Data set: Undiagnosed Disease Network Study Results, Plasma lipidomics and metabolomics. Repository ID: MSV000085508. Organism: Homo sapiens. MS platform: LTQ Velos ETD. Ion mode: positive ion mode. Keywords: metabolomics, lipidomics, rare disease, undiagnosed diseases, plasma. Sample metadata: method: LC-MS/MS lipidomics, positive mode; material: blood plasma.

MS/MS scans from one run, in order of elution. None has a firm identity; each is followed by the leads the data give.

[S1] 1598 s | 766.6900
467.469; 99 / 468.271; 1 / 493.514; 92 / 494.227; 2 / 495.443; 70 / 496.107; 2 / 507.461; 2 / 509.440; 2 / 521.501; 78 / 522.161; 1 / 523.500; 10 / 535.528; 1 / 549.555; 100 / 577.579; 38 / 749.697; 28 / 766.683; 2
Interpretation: Ion formula probably C47H92NO6+.

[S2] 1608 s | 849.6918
95.085; 2 "C7H11+" / 109.101; 1 "C8H13+" / 123.117; 1 "C9H15+" / 237.221; 1 "C16H29O+" / 263.237; 2 "C18H31O+" / 303.229; 1 "C18H32NaO2+" / 545.456; 1 "C35H61O4+" / 547.472; 15 "C35H63O4+" / 548.475; 4 / 567.439; 2 / 569.454; 18 / 570.457; 4 / 571.469; 1 / 573.487; 6 "C37H65O4+" / 574.491; 1 / 595.470; 8 / 596.474; 2 / 599.504; 7 "C39H67O4+" / 600.508; 2 / 621.485; 10 "C39H66NaO4+" / 622.489; 3 / 849.694; 100 "C53H94NaO6+ precursor"
Interpretation: Ion formula probably C53H94NaO6+.

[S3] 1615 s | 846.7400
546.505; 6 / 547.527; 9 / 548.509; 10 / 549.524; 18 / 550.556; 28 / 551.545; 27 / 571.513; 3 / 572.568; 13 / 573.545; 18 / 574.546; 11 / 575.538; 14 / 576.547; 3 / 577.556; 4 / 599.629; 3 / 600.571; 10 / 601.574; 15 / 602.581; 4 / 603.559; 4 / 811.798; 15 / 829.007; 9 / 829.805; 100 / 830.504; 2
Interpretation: Ion formula probably C53H98NO6+. The selected precursor is its M+2 isotope peak.

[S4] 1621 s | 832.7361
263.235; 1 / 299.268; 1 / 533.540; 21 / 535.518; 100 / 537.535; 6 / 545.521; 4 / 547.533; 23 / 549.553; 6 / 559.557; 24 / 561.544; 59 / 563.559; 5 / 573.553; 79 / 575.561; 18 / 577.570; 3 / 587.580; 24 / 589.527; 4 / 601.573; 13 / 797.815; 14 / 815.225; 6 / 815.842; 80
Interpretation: Ion formula probably C52H98NO6+. A better scan would help confirm this.

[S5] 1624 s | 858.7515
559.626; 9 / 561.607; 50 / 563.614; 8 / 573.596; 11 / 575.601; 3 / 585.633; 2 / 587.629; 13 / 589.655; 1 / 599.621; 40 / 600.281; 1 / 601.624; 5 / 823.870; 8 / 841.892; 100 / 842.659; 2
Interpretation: Ion formula probably C54H100NO6+.

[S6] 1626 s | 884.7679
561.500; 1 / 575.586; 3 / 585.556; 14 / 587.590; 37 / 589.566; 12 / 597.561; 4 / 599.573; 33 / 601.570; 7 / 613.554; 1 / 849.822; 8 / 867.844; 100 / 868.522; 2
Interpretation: Ion formula probably C56H102NO6+. Some main peaks are unassigned, so the spectrum may be mixed.

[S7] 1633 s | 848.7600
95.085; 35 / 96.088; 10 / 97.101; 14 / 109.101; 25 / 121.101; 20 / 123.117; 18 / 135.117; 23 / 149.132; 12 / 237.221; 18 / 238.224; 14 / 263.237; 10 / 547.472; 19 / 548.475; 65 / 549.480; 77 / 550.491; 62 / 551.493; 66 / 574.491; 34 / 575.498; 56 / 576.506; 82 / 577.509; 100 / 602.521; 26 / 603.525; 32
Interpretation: The ion is C53H100NO6+. The selected precursor is its M+2 isotope peak.

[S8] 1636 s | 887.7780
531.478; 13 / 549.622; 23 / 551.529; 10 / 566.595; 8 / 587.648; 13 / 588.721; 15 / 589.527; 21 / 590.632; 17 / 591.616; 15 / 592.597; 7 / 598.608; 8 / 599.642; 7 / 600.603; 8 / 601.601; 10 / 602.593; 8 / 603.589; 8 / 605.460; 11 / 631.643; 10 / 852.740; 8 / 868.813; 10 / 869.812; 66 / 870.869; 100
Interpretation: Ion formula probably C55H103N2O6+. Another ion of the same compound would help confirm this.

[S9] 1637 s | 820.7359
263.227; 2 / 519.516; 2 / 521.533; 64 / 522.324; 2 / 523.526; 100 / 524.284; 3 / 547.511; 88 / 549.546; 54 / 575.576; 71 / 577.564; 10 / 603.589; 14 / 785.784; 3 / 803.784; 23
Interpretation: The ion is C51H98NO6+. A better scan would help confirm this.

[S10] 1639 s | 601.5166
93.070; 19 "C7H9+" / 95.085; 77 "C7H11+" / 97.101; 23 "C7H13+" / 107.085; 19 "C8H11+" / 109.101; 49 "C8H13+" / 111.117; 11 "C8H15+" / 121.101; 40 "C9H13+" / 123.117; 30 "C9H15+" / 133.101; 12 "C10H13+" / 135.117; 37 "C10H15+" / 137.132; 15 "C10H17+" / 147.117; 10 "C11H15+" / 149.132; 22 "C11H17+" / 151.148; 9 "C11H19+" / 161.132; 12 "C12H17+" / 163.148; 14 "C12H19+" / 175.148; 9 "C13H19+" / 245.226; 9 "C18H29+" / 247.242; 10 "C18H31+" / 263.237; 24 "C18H31O+" / 265.253; 20 "C18H33O+" / 601.518; 100 "C39H69O4+ precursor"
Interpretation: Ion formula probably C39H69O4+. Estimated probability 0.85.

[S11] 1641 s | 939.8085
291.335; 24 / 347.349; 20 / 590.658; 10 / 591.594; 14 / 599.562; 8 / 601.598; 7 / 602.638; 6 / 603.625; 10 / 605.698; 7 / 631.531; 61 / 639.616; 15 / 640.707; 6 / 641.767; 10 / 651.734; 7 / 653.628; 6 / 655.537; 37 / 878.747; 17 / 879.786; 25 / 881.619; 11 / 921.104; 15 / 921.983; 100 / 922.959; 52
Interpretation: Ion formula probably C59H107N2O6+. Another ion of the same compound would help confirm this.

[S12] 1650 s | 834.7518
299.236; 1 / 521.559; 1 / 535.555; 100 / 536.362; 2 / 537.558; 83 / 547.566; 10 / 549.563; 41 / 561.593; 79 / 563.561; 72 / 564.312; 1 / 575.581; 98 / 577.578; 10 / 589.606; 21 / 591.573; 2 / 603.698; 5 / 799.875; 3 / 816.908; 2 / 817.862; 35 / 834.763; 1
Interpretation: Ion formula probably C52H100NO6+.

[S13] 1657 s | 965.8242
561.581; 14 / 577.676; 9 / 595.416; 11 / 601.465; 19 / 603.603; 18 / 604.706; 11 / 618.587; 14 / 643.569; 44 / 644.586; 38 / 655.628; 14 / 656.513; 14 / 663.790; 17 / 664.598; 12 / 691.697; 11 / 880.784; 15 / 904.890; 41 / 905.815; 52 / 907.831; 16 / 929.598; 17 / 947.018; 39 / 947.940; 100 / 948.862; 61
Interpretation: Ion formula probably C61H109N2O6+. Another ion of the same compound would help confirm this.

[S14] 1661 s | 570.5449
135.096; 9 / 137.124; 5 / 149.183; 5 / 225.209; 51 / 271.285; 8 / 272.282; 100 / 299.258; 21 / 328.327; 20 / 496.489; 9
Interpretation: Ion formula probably C35H72NO4+.

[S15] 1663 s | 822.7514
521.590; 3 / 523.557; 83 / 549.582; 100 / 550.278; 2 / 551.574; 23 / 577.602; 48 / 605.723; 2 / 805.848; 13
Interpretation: Ion formula probably C51H100NO6+. A better scan would help confirm this.

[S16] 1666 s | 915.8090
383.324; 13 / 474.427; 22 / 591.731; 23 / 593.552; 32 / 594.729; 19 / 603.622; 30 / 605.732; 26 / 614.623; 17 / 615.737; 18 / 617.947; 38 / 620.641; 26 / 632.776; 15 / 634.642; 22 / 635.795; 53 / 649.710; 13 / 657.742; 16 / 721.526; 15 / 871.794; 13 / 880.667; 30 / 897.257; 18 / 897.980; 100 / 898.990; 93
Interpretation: Ion formula probably C57H107N2O6+. Another ion of the same compound would help confirm this.

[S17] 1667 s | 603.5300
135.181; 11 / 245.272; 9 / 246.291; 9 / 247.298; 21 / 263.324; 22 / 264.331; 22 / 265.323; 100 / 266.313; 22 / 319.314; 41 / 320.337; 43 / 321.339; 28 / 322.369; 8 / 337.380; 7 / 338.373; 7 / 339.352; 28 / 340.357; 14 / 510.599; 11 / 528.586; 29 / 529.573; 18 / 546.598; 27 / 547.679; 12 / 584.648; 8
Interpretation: The ion is C39H71O4+. A better scan would help confirm this.

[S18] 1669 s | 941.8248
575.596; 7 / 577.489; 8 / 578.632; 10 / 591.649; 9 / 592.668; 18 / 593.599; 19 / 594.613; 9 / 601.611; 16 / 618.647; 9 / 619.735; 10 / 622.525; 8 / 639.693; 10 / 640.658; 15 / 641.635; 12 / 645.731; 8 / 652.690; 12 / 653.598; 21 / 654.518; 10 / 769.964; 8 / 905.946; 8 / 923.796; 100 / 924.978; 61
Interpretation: Ion formula probably C59H109N2O6+. Another ion of the same compound would help confirm this.

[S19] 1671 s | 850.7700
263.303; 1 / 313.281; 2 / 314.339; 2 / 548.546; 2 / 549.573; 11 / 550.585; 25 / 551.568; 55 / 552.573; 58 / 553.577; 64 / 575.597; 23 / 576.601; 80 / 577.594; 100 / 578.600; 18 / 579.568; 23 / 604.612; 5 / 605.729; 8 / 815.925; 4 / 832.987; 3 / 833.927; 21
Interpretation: Ion formula probably C53H102NO6+. The selected precursor is its M+2 isotope peak.

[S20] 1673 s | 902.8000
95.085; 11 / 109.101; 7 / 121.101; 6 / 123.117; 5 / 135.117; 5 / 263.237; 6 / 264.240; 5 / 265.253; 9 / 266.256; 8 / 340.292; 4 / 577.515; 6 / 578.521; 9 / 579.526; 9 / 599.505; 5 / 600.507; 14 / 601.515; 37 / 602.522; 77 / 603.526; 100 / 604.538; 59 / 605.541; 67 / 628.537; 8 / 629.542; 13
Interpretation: Low-mass fragments fit 135.117 C10H15+, 121.101 C9H13+, 109.101 C8H13+, 95.085 C7H11+.

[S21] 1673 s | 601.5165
93.069; 16 "C7H9+" / 95.085; 60 "C7H11+" / 97.101; 19 "C7H13+" / 107.085; 15 "C8H11+" / 109.101; 44 "C8H13+" / 111.117; 10 "C8H15+" / 121.101; 33 "C9H13+" / 123.117; 24 "C9H15+" / 133.101; 9 "C10H13+" / 135.117; 29 "C10H15+" / 137.132; 13 "C10H17+" / 147.117; 8 "C11H15+" / 149.132; 16 "C11H17+" / 151.148; 8 "C11H19+" / 161.132; 9 "C12H17+" / 163.148; 10 "C12H19+" / 175.148; 7 "C13H19+" / 245.226; 9 "C18H29+" / 247.242; 9 "C18H31+" / 263.237; 21 "C18H31O+" / 265.252; 16 "C18H33O+" / 601.518; 100 "C39H69O4+ precursor"
Interpretation: Ion formula probably C39H69O4+. Estimated probability 0.85.

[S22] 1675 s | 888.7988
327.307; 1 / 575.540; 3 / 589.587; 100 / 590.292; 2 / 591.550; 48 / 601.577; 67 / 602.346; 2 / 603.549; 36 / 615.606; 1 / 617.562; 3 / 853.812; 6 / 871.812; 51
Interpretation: Ion formula probably C56H106NO6+.
